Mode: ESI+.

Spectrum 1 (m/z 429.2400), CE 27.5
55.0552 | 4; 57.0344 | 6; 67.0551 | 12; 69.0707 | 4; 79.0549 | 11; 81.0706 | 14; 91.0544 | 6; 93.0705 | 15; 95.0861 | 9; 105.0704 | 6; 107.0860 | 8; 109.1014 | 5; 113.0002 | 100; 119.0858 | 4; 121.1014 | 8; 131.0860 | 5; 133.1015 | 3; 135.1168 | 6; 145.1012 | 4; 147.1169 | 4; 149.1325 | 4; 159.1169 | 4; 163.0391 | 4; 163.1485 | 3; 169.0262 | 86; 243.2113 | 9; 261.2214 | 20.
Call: Formula candidates: C22H38O6P+ 0.59. If right, neutral C22H37O6P, [M+H]+. Assuming C22H38O6P+: fragment formulas: 261.2214 C18H29O+, 243.2113 C18H27+, 169.0262 C4H10O5P+, 147.1169 C11H15+, 135.1168 C10H15+, 131.0860 C10H11+, 121.1014 C9H13+, 119.0858 C9H11+, 113.0002 CH6O4P+, 109.1014 C8H13+, 107.0860 C8H11+, 105.0704 C8H9+, 95.0861 C7H11+, 93.0705 C7H9+, 91.0544 C7H7+, 81.0706 C6H9+, 79.0549 C6H7+, 67.0551 C5H7+, 57.0344 C3H5O+, 55.0552 C4H7+. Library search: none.

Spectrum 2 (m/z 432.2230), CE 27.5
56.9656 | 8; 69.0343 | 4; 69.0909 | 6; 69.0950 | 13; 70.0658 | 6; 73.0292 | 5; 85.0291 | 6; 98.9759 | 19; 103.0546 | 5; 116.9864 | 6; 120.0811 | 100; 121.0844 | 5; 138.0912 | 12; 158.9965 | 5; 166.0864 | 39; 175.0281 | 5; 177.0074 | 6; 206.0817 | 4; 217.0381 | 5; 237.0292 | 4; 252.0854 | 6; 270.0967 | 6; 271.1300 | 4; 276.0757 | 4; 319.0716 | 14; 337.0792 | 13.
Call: Small ions: 138.0912 C8H12NO+, 120.0811 C8H10N+, 103.0546 C8H7+, 85.0291 C4H5O2+, 73.0292 C3H5O2+, 70.0658 C4H8N+. Often a marker: 120.0811 (phenylalanine immonium); isomers are possible. No formula scored well. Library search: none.

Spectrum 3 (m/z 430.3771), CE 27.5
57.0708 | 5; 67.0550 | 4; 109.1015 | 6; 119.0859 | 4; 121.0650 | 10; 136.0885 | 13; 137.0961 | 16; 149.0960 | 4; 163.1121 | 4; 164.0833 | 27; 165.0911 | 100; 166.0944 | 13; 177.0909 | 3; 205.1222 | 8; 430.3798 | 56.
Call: Small ions: 137.0961 C9H13O+, 121.0650 C8H9O+, 109.1015 C8H13+. No formula scored well. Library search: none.

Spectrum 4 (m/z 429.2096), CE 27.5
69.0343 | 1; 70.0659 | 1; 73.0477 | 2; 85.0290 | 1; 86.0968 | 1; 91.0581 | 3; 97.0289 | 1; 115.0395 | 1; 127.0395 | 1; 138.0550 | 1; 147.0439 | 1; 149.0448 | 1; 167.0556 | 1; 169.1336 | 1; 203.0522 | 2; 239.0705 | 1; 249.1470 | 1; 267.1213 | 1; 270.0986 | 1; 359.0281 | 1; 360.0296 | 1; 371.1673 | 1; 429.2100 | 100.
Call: Precursor loses C6H12O6 to 249.1470. Small ions: 149.0448 C5H9O5+, 138.0550 C7H8NO2+, 127.0395 C6H7O3+, 115.0395 C5H7O3+, 97.0289 C5H5O2+, 86.0968 C5H12N+, 85.0290 C4H5O2+. Often a marker: 86.0968 (leucine or isoleucine immonium); isomers are possible. No formula scored well. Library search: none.

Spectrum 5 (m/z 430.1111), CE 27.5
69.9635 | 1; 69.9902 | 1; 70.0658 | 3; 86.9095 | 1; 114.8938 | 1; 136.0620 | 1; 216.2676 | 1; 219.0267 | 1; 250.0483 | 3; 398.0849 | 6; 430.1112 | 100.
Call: Precursor loses CH4O to 398.0849, C6H12O6 to 250.0483. Formula candidates: C19H21NNaO9+ 0.54. If right, neutral C19H21NO9, [M+Na]+. Assuming C19H21NNaO9+: main product ions: 398.0849 C18H17NNaO8+, 250.0483 C13H9NNaO3+, 219.0267 C9H8NaO5+, 70.0658 C4H8N+. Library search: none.

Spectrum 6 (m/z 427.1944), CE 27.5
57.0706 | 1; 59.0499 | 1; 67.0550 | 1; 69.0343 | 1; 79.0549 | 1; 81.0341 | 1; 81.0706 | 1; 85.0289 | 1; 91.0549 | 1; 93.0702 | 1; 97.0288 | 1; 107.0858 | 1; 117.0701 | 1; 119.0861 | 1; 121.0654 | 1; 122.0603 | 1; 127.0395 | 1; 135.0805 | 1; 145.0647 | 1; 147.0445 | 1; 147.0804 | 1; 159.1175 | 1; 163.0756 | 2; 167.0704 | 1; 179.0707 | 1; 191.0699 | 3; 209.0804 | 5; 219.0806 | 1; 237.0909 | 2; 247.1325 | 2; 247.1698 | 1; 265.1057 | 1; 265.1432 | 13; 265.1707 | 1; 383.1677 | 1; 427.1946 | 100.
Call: Precursor loses C6H10O5 to 265.1432, C6H12O6 to 247.1325. Small ions: 159.1175 C12H15+, 147.0804 C10H11O+, 135.0805 C9H11O+, 127.0395 C6H7O3+, 122.0603 C7H8NO+, 121.0654 C8H9O+, 119.0861 C9H11+, 117.0701 C9H9+, 107.0858 C8H11+, 97.0288 C5H5O2+, 93.0702 C7H9+, 91.0549 C7H7+, 85.0289 C4H5O2+, 81.0706 C6H9+, 81.0341 C5H5O+, 79.0549 C6H7+, 67.0550 C5H7+. No formula scored well. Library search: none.

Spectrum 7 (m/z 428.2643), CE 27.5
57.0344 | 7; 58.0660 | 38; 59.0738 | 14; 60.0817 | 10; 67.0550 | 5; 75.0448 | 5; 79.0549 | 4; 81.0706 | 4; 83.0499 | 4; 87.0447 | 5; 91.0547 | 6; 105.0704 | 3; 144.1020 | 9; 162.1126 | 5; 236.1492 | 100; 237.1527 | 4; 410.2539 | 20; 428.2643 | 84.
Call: Ion formula probably C22H38NO7+.
Fragment ions: 428.2643 C22H38NO7+ precursor; 410.2539 C22H36NO6+ (loss of H2O); 236.1492 C10H22NO5+ (loss of C12H16O2); 162.1126 C7H16NO3+; 144.1020 C7H14NO2+; 91.0547 C7H7+; 87.0447 C4H7O2+; 81.0706 C6H9+; 79.0549 C6H7+; 75.0448 C3H7O2+; 67.0550 C5H7+; 60.0817 C3H10N+; 58.0660 C3H8N+; 57.0344 C3H5O+

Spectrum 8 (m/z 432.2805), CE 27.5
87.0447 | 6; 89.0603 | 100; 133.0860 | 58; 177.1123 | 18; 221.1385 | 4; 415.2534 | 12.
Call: [M+NH4]+ of C18H38O10, probably Nonaethylene glycol, OCCOCCOCCOCCOCCOCCOCCOCCOCCO.
Fragment ions: 415.2534 C18H39O10+ (loss of NH3); 221.1385 C10H21O5+; 177.1123 C8H17O4+; 133.0860 C6H13O3+; 89.0603 C4H9O2+; 87.0447 C4H7O2+
Structure candidates for C18H38O10 [M+NH4]+, most likely first: 0.88 Nonaethylene glycol, OCCOCCOCCOCCOCCOCCOCCOCCOCCO; 0.12 other

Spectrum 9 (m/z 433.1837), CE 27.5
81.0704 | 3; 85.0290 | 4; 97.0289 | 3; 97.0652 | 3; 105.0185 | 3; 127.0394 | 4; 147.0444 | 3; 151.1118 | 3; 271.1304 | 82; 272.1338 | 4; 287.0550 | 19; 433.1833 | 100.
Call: Ion C21H30NaO8+, likely [M+Na]+ of C21H30O8; structure open.
Fragment ions: 433.1833 C21H30NaO8+ precursor; 271.1304 C15H20NaO3+ (loss of C6H10O5); 127.0394 C6H7O3+; 85.0290 C4H5O2+

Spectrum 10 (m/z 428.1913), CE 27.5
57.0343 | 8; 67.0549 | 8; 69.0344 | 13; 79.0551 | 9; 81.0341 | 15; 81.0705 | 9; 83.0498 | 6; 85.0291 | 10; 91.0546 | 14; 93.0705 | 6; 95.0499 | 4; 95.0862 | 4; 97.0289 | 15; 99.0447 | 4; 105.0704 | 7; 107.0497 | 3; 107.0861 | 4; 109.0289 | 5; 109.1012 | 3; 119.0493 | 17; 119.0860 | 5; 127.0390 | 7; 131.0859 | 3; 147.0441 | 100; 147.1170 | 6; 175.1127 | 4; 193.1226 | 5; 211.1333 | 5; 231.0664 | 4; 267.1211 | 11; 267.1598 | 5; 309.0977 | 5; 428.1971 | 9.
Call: Ion C20H30NO9+, likely [M+NH4]+ of C20H26O9; structure open.
Fragment ions: 428.1971 C20H30NO9+ precursor; 309.0977 C15H17O7+ (loss of C5H13NO2); 267.1598 C15H23O4+ (loss of C5H7NO5); 211.1333 C12H19O3+; 193.1226 C12H17O2+; 175.1127 C12H15O+; 147.1170 C11H15+; 147.0441 C9H7O2+; 127.0390 C6H7O3+; 119.0860 C9H11+; 119.0493 C8H7O+; 109.0289 C6H5O2+; 107.0861 C8H11+; 105.0704 C8H9+; 97.0289 C5H5O2+; 95.0862 C7H11+; 95.0499 C6H7O+; 93.0705 C7H9+; 91.0546 C7H7+; 85.0291 C4H5O2+; 83.0498 C5H7O+; 81.0705 C6H9+; 81.0341 C5H5O+; 79.0551 C6H7+; 69.0344 C4H5O+; 67.0549 C5H7+; 57.0343 C3H5O+

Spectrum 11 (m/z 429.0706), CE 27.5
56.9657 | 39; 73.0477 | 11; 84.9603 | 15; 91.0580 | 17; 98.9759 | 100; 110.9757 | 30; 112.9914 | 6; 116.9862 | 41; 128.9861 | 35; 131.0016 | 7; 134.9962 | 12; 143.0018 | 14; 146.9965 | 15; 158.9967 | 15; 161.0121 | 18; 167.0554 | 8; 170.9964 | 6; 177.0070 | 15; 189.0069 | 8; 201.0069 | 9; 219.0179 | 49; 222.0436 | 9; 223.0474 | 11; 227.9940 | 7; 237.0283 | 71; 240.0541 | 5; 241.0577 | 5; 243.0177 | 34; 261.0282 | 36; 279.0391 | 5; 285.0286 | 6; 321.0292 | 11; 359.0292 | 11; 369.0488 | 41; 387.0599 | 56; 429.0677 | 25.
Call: Likely calcium adduct ion: CaC16H21O11+.

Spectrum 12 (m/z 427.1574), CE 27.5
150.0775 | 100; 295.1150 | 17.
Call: Tentatively CC(O)C(NC(=O)N(C)c1ncnc2c1ncn2C1OC(CO)C(O)C1O)C(=O)O (C16H22N6O8, [M+H]+).
Fragment ions: 150.0775 C6H8N5+
Structure candidates for C16H22N6O8 [M+H]+, most likely first: 0.51 CC(O)C(NC(=O)N(C)c1ncnc2c1ncn2C1OC(CO)C(O)C1O)C(=O)O; 0.49 other

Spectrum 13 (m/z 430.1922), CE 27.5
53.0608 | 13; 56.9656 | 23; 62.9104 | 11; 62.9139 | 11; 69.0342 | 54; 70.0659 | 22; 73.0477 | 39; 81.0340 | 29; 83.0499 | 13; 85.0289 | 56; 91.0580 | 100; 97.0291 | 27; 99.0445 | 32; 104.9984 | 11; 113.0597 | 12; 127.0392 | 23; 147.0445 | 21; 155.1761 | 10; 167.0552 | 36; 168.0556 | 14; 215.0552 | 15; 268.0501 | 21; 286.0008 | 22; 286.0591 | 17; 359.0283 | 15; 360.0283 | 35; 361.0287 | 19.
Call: Ion formula probably C16H32NO12+.
Fragment ions: 215.0552 C9H11O6+; 167.0552 C5H11O6+; 147.0445 C9H7O2+; 127.0392 C6H7O3+; 113.0597 C6H9O2+; 99.0445 C5H7O2+; 97.0291 C5H5O2+; 85.0289 C4H5O2+; 83.0499 C5H7O+; 81.0340 C5H5O+; 70.0659 C4H8N+; 69.0342 C4H5O+

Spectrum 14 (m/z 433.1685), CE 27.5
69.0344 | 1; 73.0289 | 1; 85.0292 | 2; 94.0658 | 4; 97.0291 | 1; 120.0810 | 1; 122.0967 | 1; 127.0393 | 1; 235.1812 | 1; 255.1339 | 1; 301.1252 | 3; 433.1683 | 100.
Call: Small ions: 127.0393 C6H7O3+, 122.0967 C8H12N+, 120.0810 C8H10N+, 97.0291 C5H5O2+, 94.0658 C6H8N+, 85.0292 C4H5O2+, 73.0289 C3H5O2+. Often a marker: 120.0810 (phenylalanine immonium); isomers are possible. No formula scored well. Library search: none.

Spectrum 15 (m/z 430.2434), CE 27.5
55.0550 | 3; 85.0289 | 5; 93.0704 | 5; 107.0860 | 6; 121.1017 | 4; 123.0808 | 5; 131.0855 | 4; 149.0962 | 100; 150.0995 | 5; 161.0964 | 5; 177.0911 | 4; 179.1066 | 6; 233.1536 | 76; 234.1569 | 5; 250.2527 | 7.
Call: Ion formula probably C21H36NO8+.
Fragment ions: 250.2527 C17H32N+ (loss of C4H4O8); 233.1536 C15H21O2+ (loss of C6H15NO6); 179.1066 C11H15O2+; 161.0964 C11H13O+; 149.0962 C10H13O+; 123.0808 C8H11O+; 107.0860 C8H11+; 93.0704 C7H9+; 85.0289 C4H5O2+

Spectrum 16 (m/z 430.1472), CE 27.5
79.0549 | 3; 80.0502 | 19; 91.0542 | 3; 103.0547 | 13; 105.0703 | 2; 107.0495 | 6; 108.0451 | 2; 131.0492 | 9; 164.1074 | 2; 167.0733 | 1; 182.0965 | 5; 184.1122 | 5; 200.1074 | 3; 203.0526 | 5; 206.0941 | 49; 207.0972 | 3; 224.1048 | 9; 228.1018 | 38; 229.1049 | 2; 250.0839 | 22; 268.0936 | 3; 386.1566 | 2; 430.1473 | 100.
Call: Precursor loses C6H12O6 to 250.0839. Small ions: 107.0495 C7H7O+, 103.0547 C8H7+, 91.0542 C7H7+, 80.0502 C5H6N+, 79.0549 C6H7+. Formula candidates: C20H25NNaO8+ 0.18. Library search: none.

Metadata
Species named by the depositors: Lygodium japonicum
Instrument: Q Exactive
Project: Reference metabolome of Lygodium japonicum, several tissues, redundant spectra removed
